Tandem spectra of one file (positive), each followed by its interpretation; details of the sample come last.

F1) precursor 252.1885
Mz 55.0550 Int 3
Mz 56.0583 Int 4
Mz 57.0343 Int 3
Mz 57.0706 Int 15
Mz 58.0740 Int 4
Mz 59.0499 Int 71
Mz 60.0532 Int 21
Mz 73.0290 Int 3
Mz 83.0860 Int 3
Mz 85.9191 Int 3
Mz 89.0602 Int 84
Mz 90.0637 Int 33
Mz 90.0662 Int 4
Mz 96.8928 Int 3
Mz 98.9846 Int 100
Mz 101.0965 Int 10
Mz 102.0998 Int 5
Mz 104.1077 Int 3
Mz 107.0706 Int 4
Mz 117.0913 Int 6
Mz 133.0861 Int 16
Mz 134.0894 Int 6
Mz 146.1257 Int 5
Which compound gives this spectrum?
Best ion formula, uncertain: C12H27O5+. What was isolated is the M+1 isotope of that ion. (p = 0.60). RT = 7.6 min

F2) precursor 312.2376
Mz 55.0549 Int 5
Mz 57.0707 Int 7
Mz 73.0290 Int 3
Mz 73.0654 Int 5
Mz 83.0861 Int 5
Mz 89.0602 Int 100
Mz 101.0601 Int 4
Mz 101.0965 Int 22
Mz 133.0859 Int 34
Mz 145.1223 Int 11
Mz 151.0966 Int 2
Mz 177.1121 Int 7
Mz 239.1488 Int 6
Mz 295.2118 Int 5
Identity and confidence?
Likely 2-[2-[2-[2-(2-butoxyethoxy)ethoxy]ethoxy]ethoxy]ethanol, CCCCOCCOCCOCCOCCOCCO (C14H30O6, [M+NH4]+). Likely class: Organooxygen compounds. (p = 0.75). RT = 7.6 min.
Peaks:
  295.2118 C14H31O6+
  239.1488 C10H23O6+
  145.1223 C8H17O2+
  133.0859 C6H13O3+
  101.0965 C6H13O+
  101.0601 C5H9O2+
  89.0602 C4H9O2+
  83.0861 C6H11+
  73.0654 C4H9O+
  57.0707 C4H9+
  55.0549 C4H7+
Chance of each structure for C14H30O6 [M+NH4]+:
  2-[2-[2-[2-(2-butoxyethoxy)ethoxy]ethoxy]ethoxy]ethanol, CCCCOCCOCCOCCOCCOCCO 0.75
  something else 0.25

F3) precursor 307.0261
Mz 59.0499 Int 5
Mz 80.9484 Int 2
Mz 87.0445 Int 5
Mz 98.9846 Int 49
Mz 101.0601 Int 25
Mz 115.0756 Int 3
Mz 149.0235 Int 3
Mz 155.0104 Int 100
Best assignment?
Candidate ion formulas, none certain: C8H12N4O5PS+, score 0.13; C8H12NaO11+, score 0.12. Fragments with one fitting formula: 101.0601 C5H9O2+. RT = 7.6 min

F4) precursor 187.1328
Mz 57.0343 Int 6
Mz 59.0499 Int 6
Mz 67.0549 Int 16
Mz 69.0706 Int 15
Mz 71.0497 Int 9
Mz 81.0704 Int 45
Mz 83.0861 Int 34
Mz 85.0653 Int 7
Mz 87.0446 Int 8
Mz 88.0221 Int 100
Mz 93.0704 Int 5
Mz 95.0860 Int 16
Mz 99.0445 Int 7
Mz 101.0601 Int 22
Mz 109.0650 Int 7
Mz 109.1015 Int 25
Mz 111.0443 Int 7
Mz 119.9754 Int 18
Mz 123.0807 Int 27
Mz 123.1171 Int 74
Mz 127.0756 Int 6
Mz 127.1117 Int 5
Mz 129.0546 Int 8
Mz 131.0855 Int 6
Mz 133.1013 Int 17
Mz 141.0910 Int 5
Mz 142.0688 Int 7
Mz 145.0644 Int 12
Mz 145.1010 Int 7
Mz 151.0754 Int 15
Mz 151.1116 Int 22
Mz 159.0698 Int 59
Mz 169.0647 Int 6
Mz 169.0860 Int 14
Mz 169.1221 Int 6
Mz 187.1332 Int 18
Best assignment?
Losses from the precursor: 2 H2O to 151.1116, 3 H2O to 133.1013, CH2O2 + H2O to 123.1171. Fragments with one fitting formula: 127.0756 C7H11O2+, 123.1171 C9H15+, 109.1015 C8H13+, 101.0601 C5H9O2+, 99.0445 C5H7O2+, 95.0860 C7H11+, 87.0446 C4H7O2+, 85.0653 C5H9O+, 83.0861 C6H11+, 81.0704 C6H9+, 71.0497 C4H7O+, 69.0706 C5H9+, 67.0549 C5H7+, 59.0499 C3H7O+, 57.0343 C3H5O+. RT = 7.6 min

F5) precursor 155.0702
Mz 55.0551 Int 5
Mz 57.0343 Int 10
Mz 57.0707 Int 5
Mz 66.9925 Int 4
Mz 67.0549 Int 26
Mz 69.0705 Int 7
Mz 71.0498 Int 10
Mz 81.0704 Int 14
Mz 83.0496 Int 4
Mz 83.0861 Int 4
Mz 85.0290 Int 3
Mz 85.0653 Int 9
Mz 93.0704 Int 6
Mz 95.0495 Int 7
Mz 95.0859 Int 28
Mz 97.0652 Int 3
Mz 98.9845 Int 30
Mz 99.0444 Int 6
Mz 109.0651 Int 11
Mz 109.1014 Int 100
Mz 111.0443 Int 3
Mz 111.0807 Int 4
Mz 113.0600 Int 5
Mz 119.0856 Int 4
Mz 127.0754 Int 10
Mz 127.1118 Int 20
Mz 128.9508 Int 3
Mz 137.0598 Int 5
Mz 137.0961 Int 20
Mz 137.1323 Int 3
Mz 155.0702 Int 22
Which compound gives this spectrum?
Likely formula C8H10O3 ([M+H]+, ion C8H11O3+). Much of the strong signal is not assigned to this ion. RT = 7.6 min

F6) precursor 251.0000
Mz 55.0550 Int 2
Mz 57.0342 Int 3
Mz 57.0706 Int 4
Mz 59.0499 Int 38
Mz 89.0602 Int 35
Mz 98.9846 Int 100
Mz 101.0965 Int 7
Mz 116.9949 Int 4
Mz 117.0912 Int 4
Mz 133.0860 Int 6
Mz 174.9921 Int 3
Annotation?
Unassigned. RT = 7.7 min

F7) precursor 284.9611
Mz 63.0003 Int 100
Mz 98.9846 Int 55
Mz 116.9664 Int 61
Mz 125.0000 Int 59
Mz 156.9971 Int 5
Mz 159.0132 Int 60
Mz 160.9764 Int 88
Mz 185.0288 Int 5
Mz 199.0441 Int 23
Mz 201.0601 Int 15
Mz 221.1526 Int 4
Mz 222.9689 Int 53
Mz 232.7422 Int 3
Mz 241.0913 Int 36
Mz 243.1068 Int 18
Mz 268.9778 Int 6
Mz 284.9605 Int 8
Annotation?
[M+H]+ of C6H12Cl3O4P; a weak lead is Tris(2-chloroethyl) phosphate, O=P(OCCCl)(OCCCl)OCCCl or something close to it. Likely class: Organic phosphoric acids and derivatives. (p = 0.54). RT = 7.7 min.
Chance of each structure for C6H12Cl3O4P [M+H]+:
  Tris(2-chloroethyl) phosphate, O=P(OCCCl)(OCCCl)OCCCl 0.26
  something else 0.74

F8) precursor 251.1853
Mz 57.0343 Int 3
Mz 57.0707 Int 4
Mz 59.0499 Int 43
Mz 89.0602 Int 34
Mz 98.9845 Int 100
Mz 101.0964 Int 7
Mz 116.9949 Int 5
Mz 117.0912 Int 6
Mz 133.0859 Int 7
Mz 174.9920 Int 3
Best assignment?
Likely formula C12H26O5 ([M+H]+, ion C12H27O5+). Much of the strong signal is not assigned to this ion. RT = 7.7 min

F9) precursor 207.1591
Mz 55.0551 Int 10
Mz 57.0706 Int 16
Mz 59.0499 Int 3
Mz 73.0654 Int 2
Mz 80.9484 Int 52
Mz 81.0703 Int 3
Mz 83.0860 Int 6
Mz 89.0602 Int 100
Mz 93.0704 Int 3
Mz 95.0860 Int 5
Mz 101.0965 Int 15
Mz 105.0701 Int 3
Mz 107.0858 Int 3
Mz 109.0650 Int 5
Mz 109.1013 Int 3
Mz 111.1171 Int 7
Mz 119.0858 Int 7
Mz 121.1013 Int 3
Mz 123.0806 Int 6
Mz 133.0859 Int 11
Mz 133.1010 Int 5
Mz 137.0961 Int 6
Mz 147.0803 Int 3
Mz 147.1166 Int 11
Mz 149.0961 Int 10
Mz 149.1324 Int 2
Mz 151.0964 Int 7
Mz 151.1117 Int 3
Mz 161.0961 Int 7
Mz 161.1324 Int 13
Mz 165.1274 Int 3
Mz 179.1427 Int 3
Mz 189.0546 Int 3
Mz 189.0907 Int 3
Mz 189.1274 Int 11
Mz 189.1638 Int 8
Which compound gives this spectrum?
[M+H]+ of C10H22O4; probably Triethylene glycol monobutyl ether, CCCCOCCOCCOCCO or a near isomer. Likely class: Organooxygen compounds. (p = 0.73). RT = 7.7 min.
Peaks:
  151.0964 C6H15O4+
  137.0961 C9H13O+
  133.0859 C6H13O3+
  123.0806 C8H11O+
  119.0858 C9H11+
  111.1171 C8H15+
  109.0650 C7H9O+
  101.0965 C6H13O+
  95.0860 C7H11+
  89.0602 C4H9O2+
  83.0860 C6H11+
  57.0706 C4H9+
  55.0551 C4H7+
Chance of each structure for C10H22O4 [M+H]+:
  Triethylene glycol monobutyl ether, CCCCOCCOCCOCCO 0.18
  something else 0.82

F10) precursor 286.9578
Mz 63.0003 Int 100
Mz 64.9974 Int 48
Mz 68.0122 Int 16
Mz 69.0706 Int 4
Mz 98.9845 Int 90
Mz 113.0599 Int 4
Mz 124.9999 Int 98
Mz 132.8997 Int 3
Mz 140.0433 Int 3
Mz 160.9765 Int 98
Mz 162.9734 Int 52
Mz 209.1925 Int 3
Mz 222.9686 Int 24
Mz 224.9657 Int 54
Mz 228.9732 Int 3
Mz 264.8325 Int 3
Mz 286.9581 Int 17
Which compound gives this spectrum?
Likely formula C6H12Cl3O4P ([M+H]+, ion C6H13Cl3O4P+). What was isolated is the M+2 isotope of that ion. (p = 0.74). RT = 7.7 min

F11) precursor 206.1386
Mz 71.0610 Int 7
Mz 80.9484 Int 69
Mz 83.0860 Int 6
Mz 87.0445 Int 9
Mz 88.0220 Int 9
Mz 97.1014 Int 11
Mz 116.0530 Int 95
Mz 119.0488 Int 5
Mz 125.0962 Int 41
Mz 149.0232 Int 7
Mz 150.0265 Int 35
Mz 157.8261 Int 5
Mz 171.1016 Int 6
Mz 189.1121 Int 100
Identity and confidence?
Likely Azelaic acid, O=C(O)CCCCCCCC(=O)O (C9H16O4, [M+NH4]+). RT = 7.7 min

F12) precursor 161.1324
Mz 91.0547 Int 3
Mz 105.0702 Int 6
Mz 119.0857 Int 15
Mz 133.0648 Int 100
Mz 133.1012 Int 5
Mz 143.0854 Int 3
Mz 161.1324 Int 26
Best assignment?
Composition C12H17+; not identified further. RT = 7.7 min

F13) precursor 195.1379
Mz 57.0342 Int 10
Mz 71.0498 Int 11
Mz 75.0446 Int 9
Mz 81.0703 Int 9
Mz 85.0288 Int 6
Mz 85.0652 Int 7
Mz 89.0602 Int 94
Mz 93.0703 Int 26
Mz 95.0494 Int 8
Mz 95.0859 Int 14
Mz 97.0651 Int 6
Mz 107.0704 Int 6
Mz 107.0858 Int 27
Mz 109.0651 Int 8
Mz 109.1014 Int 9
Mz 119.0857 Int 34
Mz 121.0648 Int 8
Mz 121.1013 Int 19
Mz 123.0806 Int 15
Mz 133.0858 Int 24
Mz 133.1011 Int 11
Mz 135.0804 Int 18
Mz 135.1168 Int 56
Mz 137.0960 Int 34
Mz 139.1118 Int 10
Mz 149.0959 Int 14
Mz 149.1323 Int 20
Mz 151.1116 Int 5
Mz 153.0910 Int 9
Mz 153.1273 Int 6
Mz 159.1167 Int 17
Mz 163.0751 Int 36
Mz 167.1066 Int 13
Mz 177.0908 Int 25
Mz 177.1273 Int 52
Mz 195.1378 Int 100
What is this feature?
Likely formula C12H18O2 ([M+H]+, ion C12H19O2+). (p = 0.88). RT = 7.8 min.
Peaks:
  195.1378 C12H19O2+ precursor
  177.1273 C12H17O+
  167.1066 C10H15O2+
  159.1167 C12H15+
  153.1273 C10H17O+
  153.0910 C9H13O2+
  151.1116 C10H15O+
  149.1323 C11H17+
  149.0959 C10H13O+
  139.1118 C9H15O+
  137.0960 C9H13O+
  135.1168 C10H15+
  135.0804 C9H11O+
  133.1011 C10H13+
  123.0806 C8H11O+
  121.1013 C9H13+
  121.0648 C8H9O+
  119.0857 C9H11+
  109.1014 C8H13+
  109.0651 C7H9O+
  107.0858 C8H11+
  97.0651 C6H9O+
  95.0859 C7H11+
  95.0494 C6H7O+
  93.0703 C7H9+
  85.0652 C5H9O+
  85.0288 C4H5O2+
  81.0703 C6H9+
  75.0446 C3H7O2+
  71.0498 C4H7O+
  57.0342 C3H5O+

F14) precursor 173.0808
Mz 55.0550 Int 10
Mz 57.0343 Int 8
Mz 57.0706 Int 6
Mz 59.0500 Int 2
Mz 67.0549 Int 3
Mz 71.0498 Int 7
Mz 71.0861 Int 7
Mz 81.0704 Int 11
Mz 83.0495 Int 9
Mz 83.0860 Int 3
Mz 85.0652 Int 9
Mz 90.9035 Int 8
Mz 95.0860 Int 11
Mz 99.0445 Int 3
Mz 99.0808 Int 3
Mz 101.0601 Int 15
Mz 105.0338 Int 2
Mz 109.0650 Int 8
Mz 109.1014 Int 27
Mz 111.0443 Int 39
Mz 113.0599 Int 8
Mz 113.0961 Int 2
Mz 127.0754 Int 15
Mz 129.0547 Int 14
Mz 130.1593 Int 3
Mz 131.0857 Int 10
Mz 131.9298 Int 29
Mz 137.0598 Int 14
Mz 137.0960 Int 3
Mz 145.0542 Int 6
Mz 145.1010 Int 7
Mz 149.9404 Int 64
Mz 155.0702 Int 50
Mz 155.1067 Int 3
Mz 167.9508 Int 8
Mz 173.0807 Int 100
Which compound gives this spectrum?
Composition C8H13O4+; not identified further. (p = 0.96). RT = 7.8 min.
Peaks:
  173.0807 C8H13O4+ precursor
  155.0702 C8H11O3+
  137.0598 C8H9O2+
  129.0547 C6H9O3+
  127.0754 C7H11O2+
  113.0599 C6H9O2+
  111.0443 C6H7O2+
  109.0650 C7H9O+
  101.0601 C5H9O2+
  99.0808 C6H11O+
  99.0445 C5H7O2+
  95.0860 C7H11+
  85.0652 C5H9O+
  83.0860 C6H11+
  83.0495 C5H7O+
  81.0704 C6H9+
  71.0861 C5H11+
  71.0498 C4H7O+
  67.0549 C5H7+
  57.0706 C4H9+
  57.0343 C3H5O+
  55.0550 C4H7+

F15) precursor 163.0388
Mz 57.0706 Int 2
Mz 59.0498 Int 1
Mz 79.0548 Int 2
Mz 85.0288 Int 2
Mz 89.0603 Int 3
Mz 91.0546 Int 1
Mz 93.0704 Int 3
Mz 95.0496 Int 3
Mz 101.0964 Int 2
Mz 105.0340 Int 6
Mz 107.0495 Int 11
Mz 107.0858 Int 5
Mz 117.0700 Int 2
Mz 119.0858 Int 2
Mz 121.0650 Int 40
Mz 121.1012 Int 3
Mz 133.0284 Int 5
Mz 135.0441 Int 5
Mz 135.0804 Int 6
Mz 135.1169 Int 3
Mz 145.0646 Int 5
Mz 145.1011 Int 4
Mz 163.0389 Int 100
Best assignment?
Best ion formula, uncertain: C9H7O3+. The call may need more than this one scan. RT = 7.8 min

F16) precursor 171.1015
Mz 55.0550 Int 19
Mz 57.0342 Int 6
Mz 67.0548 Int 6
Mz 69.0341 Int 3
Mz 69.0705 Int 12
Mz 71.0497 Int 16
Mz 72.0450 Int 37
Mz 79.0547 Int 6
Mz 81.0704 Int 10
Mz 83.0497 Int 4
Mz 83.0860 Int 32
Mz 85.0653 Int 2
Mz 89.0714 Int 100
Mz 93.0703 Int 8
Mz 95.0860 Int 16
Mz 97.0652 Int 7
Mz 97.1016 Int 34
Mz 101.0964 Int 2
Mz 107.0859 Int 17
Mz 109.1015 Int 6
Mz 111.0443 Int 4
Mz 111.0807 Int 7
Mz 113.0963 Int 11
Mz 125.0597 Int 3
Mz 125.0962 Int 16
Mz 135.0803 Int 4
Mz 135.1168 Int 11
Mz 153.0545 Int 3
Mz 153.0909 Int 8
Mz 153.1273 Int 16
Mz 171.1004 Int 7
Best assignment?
Likely formula C9H14O3 ([M+H]+, ion C9H15O3+). (p = 0.73). RT = 7.9 min.
Peaks:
  171.1004 C9H15O3+ precursor
  153.0909 C9H13O2+
  125.0962 C8H13O+
  113.0963 C7H13O+
  111.0807 C7H11O+
  111.0443 C6H7O2+
  109.1015 C8H13+
  107.0859 C8H11+
  97.1016 C7H13+
  97.0652 C6H9O+
  95.0860 C7H11+
  93.0703 C7H9+
  83.0860 C6H11+
  83.0497 C5H7O+
  81.0704 C6H9+
  79.0547 C6H7+
  71.0497 C4H7O+
  69.0705 C5H9+
  67.0548 C5H7+
  57.0342 C3H5O+
  55.0550 C4H7+

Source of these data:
MS platform: Q Exactive
Run type: blank
Dataset: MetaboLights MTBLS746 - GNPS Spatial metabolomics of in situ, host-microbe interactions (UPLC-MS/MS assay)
Tags: GNPS Metabolomics MetaboLights
Accession: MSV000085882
